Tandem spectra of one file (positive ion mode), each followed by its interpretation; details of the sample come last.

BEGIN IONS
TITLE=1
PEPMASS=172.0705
172.0706 100 C6H10N3O3+ (precursor)
162.0085 4
153.0098 3
152.9580 5
144.0012 4
132.0023 4
129.0453 4
128.0452 57 C4H6N3O2+ (loss of C2H4O)
125.9888 3
125.9733 3
121.0056 4
103.8884 2
84.9586 8
82.0512 3
END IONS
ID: Metronidazole, Cc1ncc([N+](=O)[O-])n1CCO; C6H9N3O3, [M+H]+. No standard was run. This scan alone may not settle the call. (p = 0.91). RT 1.4 min.
Structure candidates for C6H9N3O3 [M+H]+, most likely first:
91% Metronidazole, Cc1ncc([N+](=O)[O-])n1CCO
9% other

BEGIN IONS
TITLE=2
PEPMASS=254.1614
254.1607 100 C11H20N5O2+ (precursor)
237.1354 2
212.1387 1
196.1145 10
195.1122 56 C10H15N2O2+ (loss of CH5N3)
194.1274 4 C10H16N3O+ (loss of CH4N2O)
193.0924 1
167.1172 8 C9H15N2O+ (loss of C2H5N3O)
126.0653 1
125.0699 5 C6H9N2O+
122.0982 1
98.0581 1
END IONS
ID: [M+H]+ of C11H19N5O2; a weak lead is Verpacamide A, NC(N)=NCCCC1NC(=O)C2CCCN2C1=O or something close to it. (p = 0.59). RT 1.3 min.
Structure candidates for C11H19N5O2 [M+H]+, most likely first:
59% Verpacamide A, NC(N)=NCCCC1NC(=O)C2CCCN2C1=O
41% other

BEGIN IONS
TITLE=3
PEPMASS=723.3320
723.3324 100 C31H47N8O12+ (precursor)
610.2914 5
554.2653 8 C21H40N5O12+
553.2581 27
456.2072 12
438.2002 10
286.1404 15
268.1255 7 C7H18N5O6+
189.0871 7
171.0751 20
155.0786 4
143.0809 5 C6H11N2O2+
127.0873 5 C6H11N2O+
86.0590 5 C4H8NO+
END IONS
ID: Ion formula probably C31H47N8O12+. (p = 0.61). RT 2.1 min.
Structure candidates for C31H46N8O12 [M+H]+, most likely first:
11% O=C(O)CNC(=O)C1CC(O)CN1C(=O)C1CCCN1C(=O)CNC(=O)C1CC(O)CN1C(=O)C1CCCN1C(=O)CNC(=O)C1CC(O)CN1 (in silico)
89% other

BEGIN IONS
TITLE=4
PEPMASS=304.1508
287.1318 6
283.0636 8
262.9319 7
230.1258 20
229.1174 97 C10H17N2O4+ (loss of C2H5NO2)
203.1301 10
202.1210 22
201.1231 100 C9H17N2O3+
189.1194 12
184.0934 6 C4H14N3O5+
99.9900 7
95.0843 8 C7H11+
86.0954 52 C5H12N+
84.9596 6
END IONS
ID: C12H22N3O6+; most likely C12H21N3O6 as [M+H]+. No structure assigned. (p = 0.75). RT 1.6 min.
Structure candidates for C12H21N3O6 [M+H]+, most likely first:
13% Asp-Ile-Gly, CCC(C)C(NC(=O)C(N)CC(=O)O)C(=O)NCC(=O)O
10% Asp-Leu-Gly, CC(C)CC(NC(=O)C(N)CC(=O)O)C(=O)NCC(=O)O
7% gamma-Glu-Val-Gly, CC(C)C(NC(=O)CCC(N)C(=O)O)C(=O)NCC(=O)O
70% other

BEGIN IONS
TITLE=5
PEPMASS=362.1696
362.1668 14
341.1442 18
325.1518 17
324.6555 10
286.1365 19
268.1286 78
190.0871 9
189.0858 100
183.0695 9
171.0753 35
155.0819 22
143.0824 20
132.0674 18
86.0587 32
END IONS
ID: Low-mass fragments fit 171.0753 C7H11N2O3+. RT 2.2 min.

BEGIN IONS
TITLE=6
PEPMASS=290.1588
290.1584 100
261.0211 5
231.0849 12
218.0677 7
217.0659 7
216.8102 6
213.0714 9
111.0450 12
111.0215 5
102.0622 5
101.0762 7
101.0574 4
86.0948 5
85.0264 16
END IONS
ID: Ion formula probably C13H24NO6+. This spectrum alone may not be enough to confirm it. RT 1.8 min.

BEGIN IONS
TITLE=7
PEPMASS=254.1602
254.1603 100 C11H20N5O2+ (precursor)
237.1324 2
196.1167 7
195.1116 61 C10H15N2O2+ (loss of CH5N3)
194.1284 6 C10H16N3O+ (loss of CH4N2O)
168.1201 2
167.1175 10 C9H15N2O+ (loss of C2H5N3O)
158.1338 1
154.0724 1
150.0884 1
149.1060 1
125.0708 4 C6H9N2O+
98.0572 1
END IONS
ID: [M+H]+ of C11H19N5O2; a weak lead is Verpacamide A, NC(N)=NCCCC1NC(=O)C2CCCN2C1=O or something close to it. (p = 0.59). RT 1.3 min.
Structure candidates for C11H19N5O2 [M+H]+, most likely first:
59% Verpacamide A, NC(N)=NCCCC1NC(=O)C2CCCN2C1=O
41% other

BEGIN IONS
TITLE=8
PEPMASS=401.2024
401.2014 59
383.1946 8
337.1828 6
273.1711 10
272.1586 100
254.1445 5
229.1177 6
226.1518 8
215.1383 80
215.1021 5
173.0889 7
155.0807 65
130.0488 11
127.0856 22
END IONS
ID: Mass differences fit C5H7NO3 to 272.1586. Low-mass fragments fit 130.0488 C5H8NO3+. RT 2.2 min.

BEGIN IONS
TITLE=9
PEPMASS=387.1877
387.1835 38 C16H27N4O7+ (precursor)
369.1816 15
345.1143 10
341.1806 16 C15H25N4O5+ (loss of CH2O2)
270.1199 8
225.1159 7
216.1450 8
215.1377 100 C10H19N2O3+
173.0910 12 C7H13N2O3+
173.0587 11 C11H9O2+
169.1334 12 C9H17N2O+
163.0803 7
145.0584 9
127.0489 9
END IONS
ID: Ion formula probably C16H27N4O7+. (p = 0.55). RT 2.1 min.
Structure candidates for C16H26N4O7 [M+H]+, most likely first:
6% CC(C)C(NC(=O)C1CCCN1C(=O)C(CC(=O)O)NC(=O)CN)C(=O)O (in silico)
3% CC(C)C(NC(=O)C1CCCN1C(=O)CNC(=O)C(N)CC(=O)O)C(=O)O (in silico)
3% CCCC(NC(=O)C1CCCN1C(=O)C(CC(=O)O)NC(=O)CN)C(=O)O (in silico)
88% other

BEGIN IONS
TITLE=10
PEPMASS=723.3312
723.3297 100 C31H47N8O12+ (precursor)
554.2651 12
553.2610 39
535.2417 4
456.2076 7
439.2040 5
438.1998 8
286.1402 23
268.1275 8
211.1086 5 C10H15N2O3+
189.0850 9
171.0784 15 C10H9N3+•
155.0814 5 C7H11N2O2+
142.0482 4 C4H6N4O2+•
END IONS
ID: Ion formula probably C31H47N8O12+. (p = 0.61). RT 2.1 min.
Structure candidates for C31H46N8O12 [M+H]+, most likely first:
11% O=C(O)CNC(=O)C1CC(O)CN1C(=O)C1CCCN1C(=O)CNC(=O)C1CC(O)CN1C(=O)C1CCCN1C(=O)CNC(=O)C1CC(O)CN1 (in silico)
89% other

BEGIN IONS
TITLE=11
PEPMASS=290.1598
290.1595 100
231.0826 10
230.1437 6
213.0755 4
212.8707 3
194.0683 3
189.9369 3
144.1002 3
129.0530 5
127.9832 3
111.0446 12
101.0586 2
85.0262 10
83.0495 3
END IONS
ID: Low-mass fragments fit 111.0446 C6H7O2+, 83.0495 C5H7O+. RT 1.8 min.

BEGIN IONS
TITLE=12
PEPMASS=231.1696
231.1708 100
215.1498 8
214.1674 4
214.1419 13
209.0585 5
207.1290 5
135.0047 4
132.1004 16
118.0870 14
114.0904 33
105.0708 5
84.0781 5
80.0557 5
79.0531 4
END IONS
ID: Ion formula probably C11H23N2O3+. RT 2.2 min.

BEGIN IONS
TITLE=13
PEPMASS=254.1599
254.1600 100 C11H20N5O2+ (precursor)
238.1351 1
237.1348 4 C11H17N4O2+ (loss of NH3)
237.0961 1
228.1876 1
212.1408 1
196.1160 4
195.1118 54 C10H15N2O2+ (loss of CH5N3)
195.0810 1
194.1281 3 C10H16N3O+ (loss of CH4N2O)
168.1188 1
167.1171 9 C9H15N2O+ (loss of C2H5N3O)
154.0714 1
125.0697 5
END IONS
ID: [M+H]+ of C11H19N5O2; a weak lead is Verpacamide A, NC(N)=NCCCC1NC(=O)C2CCCN2C1=O or something close to it. Class: Carboxylic acids and derivatives. (p = 0.59). RT 1.3 min.
Structure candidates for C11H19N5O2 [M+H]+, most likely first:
59% Verpacamide A, NC(N)=NCCCC1NC(=O)C2CCCN2C1=O
41% other

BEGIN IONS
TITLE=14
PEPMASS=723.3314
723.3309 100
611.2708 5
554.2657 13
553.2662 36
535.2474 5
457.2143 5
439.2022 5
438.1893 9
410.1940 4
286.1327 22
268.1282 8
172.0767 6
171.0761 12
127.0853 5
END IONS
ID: Not annotated. RT 2.1 min.

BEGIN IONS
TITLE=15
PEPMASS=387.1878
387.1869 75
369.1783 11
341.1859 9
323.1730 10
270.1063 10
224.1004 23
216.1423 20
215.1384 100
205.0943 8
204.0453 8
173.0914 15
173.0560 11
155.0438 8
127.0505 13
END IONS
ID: Mass differences fit H2O to 369.1783. Low-mass fragments fit 173.0914 C7H13N2O3+. RT 2.1 min.

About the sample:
Sample origin: Homo sapiens
Instrument: maXis impact HD
Sample: material: stool (fecal swab); extract: 90% ethanol-water; method: reverse-phase C18 LC-MS, maXis Impact HD qTOF
Study: American Gut Phase 1 - Metabolomics
Keywords: human, stool, fecal, metabolome
Accession: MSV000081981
